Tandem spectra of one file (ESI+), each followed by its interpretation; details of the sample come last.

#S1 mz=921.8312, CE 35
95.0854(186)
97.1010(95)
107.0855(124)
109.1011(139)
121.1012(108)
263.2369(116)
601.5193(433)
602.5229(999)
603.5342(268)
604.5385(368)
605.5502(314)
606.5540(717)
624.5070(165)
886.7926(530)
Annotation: Composition C57H110NO7+; not identified further. The selected precursor is its M+1 isotope peak. Observed at 681 s.

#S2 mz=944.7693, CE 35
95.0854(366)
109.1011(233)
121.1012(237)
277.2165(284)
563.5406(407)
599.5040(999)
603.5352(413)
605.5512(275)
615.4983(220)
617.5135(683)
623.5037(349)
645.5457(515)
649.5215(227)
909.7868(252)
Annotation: Tentative composition C61H102NO6+. The spectrum may be mixed. Observed at 681 s.
Peak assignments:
- 95.0854 C7H11+
- 109.1011 C8H13+
- 121.1012 C9H13+
- 277.2165 C18H29O2+
- 563.5406 C37H71O3+
- 599.5040 C39H67O4+
- 603.5352 C39H71O4+
- 605.5512 C39H73O4+
- 615.4983 C39H67O5+
- 617.5135 C39H69O5+
- 623.5037 C41H67O4+
- 645.5457 C41H73O5+

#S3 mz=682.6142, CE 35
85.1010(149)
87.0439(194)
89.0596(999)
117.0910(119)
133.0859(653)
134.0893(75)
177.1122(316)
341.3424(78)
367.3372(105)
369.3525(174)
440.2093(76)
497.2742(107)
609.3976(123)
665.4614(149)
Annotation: Likely the lipid CE 18:2;O (C45H76O3, [M+NH4]+). Observed at 680 s.
Peak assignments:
- 85.1010 C6H13+
- 87.0439 C4H7O2+
- 117.0910 C6H13O2+
- 341.3424 C22H45O2+
- 369.3525 C27H45+

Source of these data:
Source: Homo sapiens
Instrument: Obitrap ID-X Tribrid
Study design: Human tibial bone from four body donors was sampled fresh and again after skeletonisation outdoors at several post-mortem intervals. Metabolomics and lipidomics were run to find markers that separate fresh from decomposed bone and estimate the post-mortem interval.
Run details: material: tibial bone; decomposition stage: Fresh; method: reversed-phase C18, positive ESI, lipidomics; clinical group: deceased body donor; time: 2-10 days (fresh, pre-placement)
Data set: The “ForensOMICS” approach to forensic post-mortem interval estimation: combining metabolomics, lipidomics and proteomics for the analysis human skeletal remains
